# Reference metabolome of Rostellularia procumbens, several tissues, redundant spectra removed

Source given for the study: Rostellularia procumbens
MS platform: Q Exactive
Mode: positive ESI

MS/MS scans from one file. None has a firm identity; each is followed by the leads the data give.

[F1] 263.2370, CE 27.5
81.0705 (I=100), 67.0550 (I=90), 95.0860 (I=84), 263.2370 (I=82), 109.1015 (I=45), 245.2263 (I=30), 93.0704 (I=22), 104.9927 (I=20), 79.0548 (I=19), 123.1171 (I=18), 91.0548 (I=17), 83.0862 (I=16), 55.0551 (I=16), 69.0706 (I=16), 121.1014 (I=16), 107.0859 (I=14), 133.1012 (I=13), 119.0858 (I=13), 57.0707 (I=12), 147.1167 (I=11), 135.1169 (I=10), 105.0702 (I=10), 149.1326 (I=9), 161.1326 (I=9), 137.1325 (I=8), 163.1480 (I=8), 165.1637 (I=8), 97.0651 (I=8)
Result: Composition C18H31O+; not identified further. Class: Fatty Acyls.
Annotated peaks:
55.0551: C4H7+
57.0707: C4H9+
67.0550: C5H7+
69.0706: C5H9+
79.0548: C6H7+
81.0705: C6H9+
83.0862: C6H11+
91.0548: C7H7+
93.0704: C7H9+
95.0860: C7H11+
97.0651: C6H9O+
105.0702: C8H9+
107.0859: C8H11+
109.1015: C8H13+
119.0858: C9H11+
121.1014: C9H13+
123.1171: C9H15+
133.1012: C10H13+
135.1169: C10H15+
137.1325: C10H17+
147.1167: C11H15+
149.1326: C11H17+
161.1326: C12H17+
163.1480: C12H19+
165.1637: C12H21+ (C6H10O lost)
245.2263: C18H29+ (H2O lost)
263.2370: precursor

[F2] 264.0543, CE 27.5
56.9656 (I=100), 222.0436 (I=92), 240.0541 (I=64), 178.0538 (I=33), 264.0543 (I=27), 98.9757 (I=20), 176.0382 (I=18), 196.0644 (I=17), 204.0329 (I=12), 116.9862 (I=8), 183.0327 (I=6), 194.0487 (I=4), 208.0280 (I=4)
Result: Likely calcium adduct ion: CaC11H14NO4+.

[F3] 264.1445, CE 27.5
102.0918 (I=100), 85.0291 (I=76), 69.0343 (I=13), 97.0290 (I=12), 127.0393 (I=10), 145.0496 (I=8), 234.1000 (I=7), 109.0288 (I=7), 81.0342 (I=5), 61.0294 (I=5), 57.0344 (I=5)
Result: C11H22NO6+; most likely C11H21NO6 as [M+H]+. No structure assigned.
Annotated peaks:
57.0344: C3H5O+
61.0294: C2H5O2+
69.0343: C4H5O+
81.0342: C5H5O+
85.0291: C4H5O2+
97.0290: C5H5O2+
102.0918: C5H12NO+
109.0288: C6H5O2+
127.0393: C6H7O3+
145.0496: C6H9O4+
Chance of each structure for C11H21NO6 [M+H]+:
CC(C)CC=NOC1OC(CO)C(O)C(O)C1O (in silico): 0.15
CC(C)CC(=O)NC1OC(CO)C(O)C(O)C1O: 0.03
something else: 0.82

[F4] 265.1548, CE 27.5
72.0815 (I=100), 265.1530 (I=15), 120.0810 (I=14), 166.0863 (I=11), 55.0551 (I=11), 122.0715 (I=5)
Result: [M+H]+ of C14H20N2O3; probably Valylphenylalanine, CC(C)C(N)C(=O)NC(Cc1ccccc1)C(=O)O or a near isomer. Class: Carboxylic acids and derivatives.
Annotated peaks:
55.0551: C4H7+
72.0815: C4H10N+
120.0810: C8H10N+
166.0863: C9H12NO2+ (C5H9NO lost)
265.1530: precursor
Chance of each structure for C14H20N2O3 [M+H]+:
Valylphenylalanine, CC(C)C(N)C(=O)NC(Cc1ccccc1)C(=O)O: 0.77
something else: 0.23

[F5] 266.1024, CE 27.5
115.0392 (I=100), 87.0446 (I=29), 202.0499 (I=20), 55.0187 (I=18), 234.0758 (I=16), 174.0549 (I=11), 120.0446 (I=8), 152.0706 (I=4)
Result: [M+H]+ of C13H15NO5, probably Methyl 2-(4-methoxy-4-oxobutanamido)benzoate, COC(=O)CCC(=O)Nc1ccccc1C(=O)OC. Class: Benzene and substituted derivatives.
Annotated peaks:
55.0187: C3H3O+
87.0446: C4H7O2+ from *CCC(=O)OC
115.0392: C5H7O3+ from *C(=O)CCC(=O)OC
120.0446: C7H6NO+
152.0706: C8H10NO2+ from *Nc1ccccc1C(=O)OC
174.0549: C10H8NO2+ (C3H8O3 lost)
202.0499: C11H8NO3+ (C2H8O2 lost)
234.0758: C12H12NO4+ (CH4O lost)
Chance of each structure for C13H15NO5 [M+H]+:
Methyl 2-(4-methoxy-4-oxobutanamido)benzoate, COC(=O)CCC(=O)Nc1ccccc1C(=O)OC: 0.80
something else: 0.20

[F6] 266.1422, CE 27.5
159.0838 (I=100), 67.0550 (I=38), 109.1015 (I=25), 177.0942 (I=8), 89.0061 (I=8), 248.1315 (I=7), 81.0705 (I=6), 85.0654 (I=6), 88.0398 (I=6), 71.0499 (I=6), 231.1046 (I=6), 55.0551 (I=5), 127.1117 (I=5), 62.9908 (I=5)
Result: Tentative composition C11H24NO4S+.
Annotated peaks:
55.0551: C4H7+
62.9908: CH3OS+
67.0550: C5H7+
71.0499: C4H7O+
81.0705: C6H9+
85.0654: C5H9O+
88.0398: C3H6NO2+
89.0061: C3H5OS+
109.1015: C8H13+
127.1117: C8H15O+
159.0838: C8H15OS+
177.0942: C8H17O2S+ (C3H7NO2 lost)
231.1046: C11H19O3S+ (H2O + NH3 lost)
248.1315: C11H22NO3S+ (H2O lost)

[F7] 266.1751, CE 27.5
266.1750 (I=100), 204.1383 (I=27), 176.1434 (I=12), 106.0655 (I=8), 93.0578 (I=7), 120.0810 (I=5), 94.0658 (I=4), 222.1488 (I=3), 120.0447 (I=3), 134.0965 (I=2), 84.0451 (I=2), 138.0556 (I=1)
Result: C15H24NO3+; most likely C15H23NO3 as [M+H]+. No structure assigned.
Annotated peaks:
84.0451: C4H6NO+
93.0578: C6H7N+•
94.0658: C6H8N+
106.0655: C7H8N+
120.0447: C7H6NO+
120.0810: C8H10N+
134.0965: C9H12N+
138.0556: C7H8NO2+
176.1434: C12H18N+ (C3H6O3 lost)
204.1383: C13H18NO+ (C2H6O2 lost)
222.1488: C13H20NO2+ (C2H4O lost)
266.1750: precursor

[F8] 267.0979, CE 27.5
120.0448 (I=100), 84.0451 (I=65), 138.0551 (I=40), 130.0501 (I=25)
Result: Tentatively 2-[(4-amino-4-carboxybutanoyl)amino]benzoic acid, NC(CCC(=O)Nc1ccccc1C(=O)O)C(=O)O (C12H14N2O5, [M+H]+). Class: Carboxylic acids and derivatives.
Annotated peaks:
84.0451: C4H6NO+
120.0448: C7H6NO+
130.0501: C5H8NO3+
138.0551: C7H8NO2+
Chance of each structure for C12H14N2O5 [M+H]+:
2-[(4-amino-4-carboxybutanoyl)amino]benzoic acid, NC(CCC(=O)Nc1ccccc1C(=O)O)C(=O)O: 0.61
something else: 0.39
